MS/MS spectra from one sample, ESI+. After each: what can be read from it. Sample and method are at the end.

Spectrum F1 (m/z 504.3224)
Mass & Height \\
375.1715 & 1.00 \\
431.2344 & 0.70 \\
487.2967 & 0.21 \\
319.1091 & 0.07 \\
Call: Tentative composition C29H47NO4P+. RT 369 s.
Structure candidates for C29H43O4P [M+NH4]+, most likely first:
  CC(C)(C)c1cc2c(c(C(C)(C)C)c1)OP(=O)(O)Oc1c(cc(C(C)(C)C)cc1C(C)(C)C)C2, p=0.47
  other, p=0.53
Fragment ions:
  319.1091: C17H20O4P+ (C12H27N lost)
  375.1715: C21H28O4P+ (C8H19N lost)
  431.2344: C25H36O4P+ (C4H11N lost)
  487.2967: C29H44O4P+ (NH3 lost)

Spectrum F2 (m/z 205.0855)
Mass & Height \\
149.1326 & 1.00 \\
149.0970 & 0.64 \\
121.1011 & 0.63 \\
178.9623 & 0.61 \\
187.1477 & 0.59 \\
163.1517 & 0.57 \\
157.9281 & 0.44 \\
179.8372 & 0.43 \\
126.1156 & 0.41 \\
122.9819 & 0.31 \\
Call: Tentative composition C12H13O3+. A better scan would help confirm this. RT 428 s.

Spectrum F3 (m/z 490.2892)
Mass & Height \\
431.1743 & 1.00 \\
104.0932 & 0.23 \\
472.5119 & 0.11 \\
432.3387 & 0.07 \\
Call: The ion is C22H46NNaO7P+. A better scan would help confirm this. Some main peaks are unassigned, so the spectrum may be mixed. RT 381 s.

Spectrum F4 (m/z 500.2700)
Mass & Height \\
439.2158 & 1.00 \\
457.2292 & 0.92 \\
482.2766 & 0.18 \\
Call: The ion is C23H44NNaO7P+. A better scan would help confirm this. Some main peaks are unassigned, so the spectrum may be mixed. RT 424 s.

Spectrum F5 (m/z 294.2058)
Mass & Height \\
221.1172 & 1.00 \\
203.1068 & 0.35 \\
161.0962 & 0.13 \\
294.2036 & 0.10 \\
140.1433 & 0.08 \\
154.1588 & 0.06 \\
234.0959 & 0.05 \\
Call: Likely formula C17H24O3 ([M+NH4]+, ion C17H28NO3+). Likely class: Benzene and substituted derivatives. RT 312 s.
Fragment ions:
  154.1588: C10H20N+ (C7H8O3 lost)
  161.0962: C11H13O+ (C6H15NO2 lost)
  221.1172: C13H17O3+ (C4H11N lost)
  294.2036: C17H28NO3+ (precursor)

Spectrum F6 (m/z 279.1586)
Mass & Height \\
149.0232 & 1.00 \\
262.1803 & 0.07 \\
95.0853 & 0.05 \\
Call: Tentatively Dibutyl phthalate, CCCCOC(=O)c1ccccc1C(=O)OCCCC or a related isomer (C16H22O4, [M+H]+). RT 366 s.
Structure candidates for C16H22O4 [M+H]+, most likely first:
  Dibutyl phthalate, CCCCOC(=O)c1ccccc1C(=O)OCCCC, p=0.51
  Diisobutyl phthalate, CC(C)COC(=O)c1ccccc1C(=O)OCC(C)C, p=0.07
  MEHP, CCCCC(CC)COC(=O)c1ccccc1C(=O)O, p=0.05
  other, p=0.37
Fragment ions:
  95.0853: C7H11+ (C9H12O4 lost)
  149.0232: C8H5O3+ (C8H18O lost)

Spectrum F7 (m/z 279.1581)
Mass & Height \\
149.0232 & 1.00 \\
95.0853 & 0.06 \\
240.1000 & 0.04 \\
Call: Tentatively Dibutyl phthalate, CCCCOC(=O)c1ccccc1C(=O)OCCCC or a related isomer (C16H22O4, [M+H]+). Likely class: Benzene and substituted derivatives. RT 417 s.
Structure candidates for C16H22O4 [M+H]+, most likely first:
  Dibutyl phthalate, CCCCOC(=O)c1ccccc1C(=O)OCCCC, p=0.51
  Diisobutyl phthalate, CC(C)COC(=O)c1ccccc1C(=O)OCC(C)C, p=0.07
  MEHP, CCCCC(CC)COC(=O)c1ccccc1C(=O)O, p=0.05
  other, p=0.37
Fragment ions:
  95.0853: C7H11+ (C9H12O4 lost)
  149.0232: C8H5O3+ (C8H18O lost)

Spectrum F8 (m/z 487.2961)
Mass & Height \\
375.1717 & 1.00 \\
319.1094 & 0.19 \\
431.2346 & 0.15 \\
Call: Tentatively CC(C)(C)c1cc2c(c(C(C)(C)C)c1)OP(=O)(O)Oc1c(cc(C(C)(C)C)cc1C(C)(C)C)C2 (C29H43O4P, [M+H]+). RT 370 s.
Structure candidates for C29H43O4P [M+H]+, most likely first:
  CC(C)(C)c1cc2c(c(C(C)(C)C)c1)OP(=O)(O)Oc1c(cc(C(C)(C)C)cc1C(C)(C)C)C2, p=0.54
  CC(C)(C)c1ccc2c(C(C)(C)C)c1Cc1c(C(C)(C)C)ccc(c1C(C)(C)C)OP(=O)(O)O2, p=0.04
  COP1(=O)Oc2c(cc(C(C)(C)C)cc2C(C)(C)C)-c2cc(C(C)(C)C)cc(C(C)(C)C)c2O1, p=0.04
  CC(C)(C)c1cc2c(c(C(C)(C)C)c1)Cc1c(cc(C(C)(C)C)cc1C(C)(C)C)OP(=O)(O)O2, p=0.04
  other, p=0.34
Fragment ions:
  319.1094: C17H20O4P+ (C12H24 lost)
  375.1717: C21H28O4P+ (C8H16 lost)
  431.2346: C25H36O4P+ (C4H8 lost)

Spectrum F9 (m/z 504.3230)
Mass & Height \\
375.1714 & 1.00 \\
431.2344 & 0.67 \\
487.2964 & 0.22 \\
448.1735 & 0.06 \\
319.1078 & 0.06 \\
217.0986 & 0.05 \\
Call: Tentative composition C29H47NO4P+. RT 325 s.
Structure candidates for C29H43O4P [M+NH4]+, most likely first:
  CC(C)(C)c1cc2c(c(C(C)(C)C)c1)OP(=O)(O)Oc1c(cc(C(C)(C)C)cc1C(C)(C)C)C2, p=0.47
  other, p=0.53
Fragment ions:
  217.0986: C10H18O3P+
  319.1078: C17H20O4P+ (C12H27N lost)
  375.1714: C21H28O4P+ (C8H19N lost)
  431.2344: C25H36O4P+ (C4H11N lost)
  487.2964: C29H44O4P+ (NH3 lost)

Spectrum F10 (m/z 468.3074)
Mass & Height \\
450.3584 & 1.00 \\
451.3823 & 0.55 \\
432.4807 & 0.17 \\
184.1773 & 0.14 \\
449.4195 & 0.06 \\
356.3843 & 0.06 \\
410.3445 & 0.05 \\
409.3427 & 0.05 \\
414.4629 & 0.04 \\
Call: Tentative composition C22H47NO7P+. Some main peaks are unassigned, so the spectrum may be mixed. RT 389 s.

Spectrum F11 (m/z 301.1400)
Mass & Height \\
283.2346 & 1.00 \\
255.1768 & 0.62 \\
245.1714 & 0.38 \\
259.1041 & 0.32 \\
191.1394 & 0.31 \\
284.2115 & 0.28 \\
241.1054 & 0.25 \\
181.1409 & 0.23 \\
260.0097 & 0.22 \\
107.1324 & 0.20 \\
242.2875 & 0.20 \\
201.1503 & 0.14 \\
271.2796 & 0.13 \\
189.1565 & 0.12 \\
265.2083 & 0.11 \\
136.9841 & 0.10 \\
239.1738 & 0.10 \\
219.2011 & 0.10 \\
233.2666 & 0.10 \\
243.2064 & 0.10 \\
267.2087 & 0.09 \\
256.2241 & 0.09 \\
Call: The ion is C16H22NaO4+. This ion alone may not settle the call. Some main peaks are unassigned, so the spectrum may be mixed. RT 383 s.

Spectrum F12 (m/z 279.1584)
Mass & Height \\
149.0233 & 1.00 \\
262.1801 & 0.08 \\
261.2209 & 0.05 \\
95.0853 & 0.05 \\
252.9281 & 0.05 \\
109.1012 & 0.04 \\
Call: Likely formula C16H22O4 ([M+H]+, ion C16H23O4+). RT 316 s.
Structure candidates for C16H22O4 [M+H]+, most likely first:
  Dibutyl phthalate, CCCCOC(=O)c1ccccc1C(=O)OCCCC, p=0.30
  Diisobutyl phthalate, CC(C)COC(=O)c1ccccc1C(=O)OCC(C)C, p=0.07
  MEHP, CCCCC(CC)COC(=O)c1ccccc1C(=O)O, p=0.05
  other, p=0.58
Fragment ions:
  95.0853: C7H11+ (C9H12O4 lost)
  109.1012: C8H13+ (C8H10O4 lost)
  149.0233: C8H5O3+ (C8H18O lost)

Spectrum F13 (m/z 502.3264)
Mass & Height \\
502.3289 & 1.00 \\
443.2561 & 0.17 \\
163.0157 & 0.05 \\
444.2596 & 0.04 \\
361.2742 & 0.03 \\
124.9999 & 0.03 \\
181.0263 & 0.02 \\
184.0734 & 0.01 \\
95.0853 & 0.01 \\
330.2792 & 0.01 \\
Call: Tentative composition C26H49NO6P+. RT 411 s.
Fragment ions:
  95.0853: C7H11+
  124.9999: C2H6O4P+
  163.0157: C5H8O4P+
  181.0263: C5H10O5P+
  184.0734: C5H15NO4P+
  330.2792: C22H36NO+ (C4H13O5P lost)
  361.2742: C23H37O3+ (C3H12NO3P lost)
  443.2561: C23H40O6P+ (C3H9N lost)
  502.3289: C26H49NO6P+ (precursor)

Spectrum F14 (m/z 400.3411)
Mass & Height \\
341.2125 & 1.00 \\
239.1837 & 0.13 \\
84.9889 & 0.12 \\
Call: The ion is C23H46NO4+. A better scan would help confirm this. Some main peaks are unassigned, so the spectrum may be mixed. RT 433 s.

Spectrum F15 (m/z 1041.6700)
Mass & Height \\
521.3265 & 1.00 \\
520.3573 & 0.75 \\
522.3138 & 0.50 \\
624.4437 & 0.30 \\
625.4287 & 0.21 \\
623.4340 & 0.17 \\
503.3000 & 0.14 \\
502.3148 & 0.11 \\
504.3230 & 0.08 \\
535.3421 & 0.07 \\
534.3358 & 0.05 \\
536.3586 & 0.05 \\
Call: Tentative composition C52H101N2O14P2+. What was isolated is the M+2 isotope of that ion. RT 413 s.

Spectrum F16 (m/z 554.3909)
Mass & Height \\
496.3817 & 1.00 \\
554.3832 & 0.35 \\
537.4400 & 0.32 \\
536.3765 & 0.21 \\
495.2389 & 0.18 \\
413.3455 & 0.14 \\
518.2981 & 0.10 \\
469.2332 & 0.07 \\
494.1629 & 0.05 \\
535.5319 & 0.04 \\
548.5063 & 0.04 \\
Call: Tentative composition C26H57N3O7P+. A better scan would help confirm this. Some main peaks are unassigned, so the spectrum may be mixed. RT 439 s.

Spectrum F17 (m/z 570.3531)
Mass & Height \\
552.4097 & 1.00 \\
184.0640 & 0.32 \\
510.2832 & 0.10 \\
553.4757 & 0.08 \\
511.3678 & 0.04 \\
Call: The ion is C30H53NO7P+. A better scan would help confirm this. Some main peaks are unassigned, so the spectrum may be mixed. RT 419 s.

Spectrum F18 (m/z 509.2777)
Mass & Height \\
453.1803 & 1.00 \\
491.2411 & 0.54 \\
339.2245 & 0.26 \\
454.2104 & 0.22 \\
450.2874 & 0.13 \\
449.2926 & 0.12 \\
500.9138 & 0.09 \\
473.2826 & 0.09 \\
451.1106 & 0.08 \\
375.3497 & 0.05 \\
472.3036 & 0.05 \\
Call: Tentative composition C29H43NaO4P+. This ion alone may not settle the call. RT 373 s.

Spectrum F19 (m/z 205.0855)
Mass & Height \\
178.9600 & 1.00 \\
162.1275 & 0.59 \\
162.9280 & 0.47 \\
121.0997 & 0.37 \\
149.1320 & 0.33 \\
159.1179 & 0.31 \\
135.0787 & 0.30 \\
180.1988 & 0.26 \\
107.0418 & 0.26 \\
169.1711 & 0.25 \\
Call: Tentative composition C12H13O3+. A better scan would help confirm this. RT 379 s.

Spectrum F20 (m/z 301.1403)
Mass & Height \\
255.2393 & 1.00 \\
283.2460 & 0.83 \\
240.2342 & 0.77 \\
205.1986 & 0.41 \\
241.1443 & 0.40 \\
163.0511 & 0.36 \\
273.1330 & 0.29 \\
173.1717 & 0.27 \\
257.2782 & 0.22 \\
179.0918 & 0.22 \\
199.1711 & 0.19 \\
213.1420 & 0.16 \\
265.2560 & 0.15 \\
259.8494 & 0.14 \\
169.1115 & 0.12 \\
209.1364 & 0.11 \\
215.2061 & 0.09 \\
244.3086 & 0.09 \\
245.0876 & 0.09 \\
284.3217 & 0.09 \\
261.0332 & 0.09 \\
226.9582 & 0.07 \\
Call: The ion is C16H22NaO4+. This ion alone may not settle the call. Some main peaks are unassigned, so the spectrum may be mixed. RT 341 s.

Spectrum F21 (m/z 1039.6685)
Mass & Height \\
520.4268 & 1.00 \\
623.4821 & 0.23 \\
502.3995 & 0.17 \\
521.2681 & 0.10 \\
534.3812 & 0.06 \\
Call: Tentative composition C52H101N2O14P2+. A better scan would help confirm this. Some main peaks are unassigned, so the spectrum may be mixed. RT 409 s.

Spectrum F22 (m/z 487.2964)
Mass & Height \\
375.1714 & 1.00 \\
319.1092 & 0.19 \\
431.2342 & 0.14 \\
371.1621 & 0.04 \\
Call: Tentatively CC(C)(C)c1cc2c(c(C(C)(C)C)c1)OP(=O)(O)Oc1c(cc(C(C)(C)C)cc1C(C)(C)C)C2 (C29H43O4P, [M+H]+). RT 326 s.
Structure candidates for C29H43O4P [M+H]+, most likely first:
  CC(C)(C)c1cc2c(c(C(C)(C)C)c1)OP(=O)(O)Oc1c(cc(C(C)(C)C)cc1C(C)(C)C)C2, p=0.52
  other, p=0.48
Fragment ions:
  319.1092: C17H20O4P+ (C12H24 lost)
  375.1714: C21H28O4P+ (C8H16 lost)
  431.2342: C25H36O4P+ (C4H8 lost)

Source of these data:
Organism or sample type: Homo sapiens
MS platform: LTQ Velos ETD
Study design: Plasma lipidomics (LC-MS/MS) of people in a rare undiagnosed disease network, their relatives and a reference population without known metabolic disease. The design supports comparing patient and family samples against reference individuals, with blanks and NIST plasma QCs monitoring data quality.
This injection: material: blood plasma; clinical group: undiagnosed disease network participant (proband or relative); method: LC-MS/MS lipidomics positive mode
Data set: Undiagnosed Disease Network Study Results, Plasma lipidomics and metabolomics
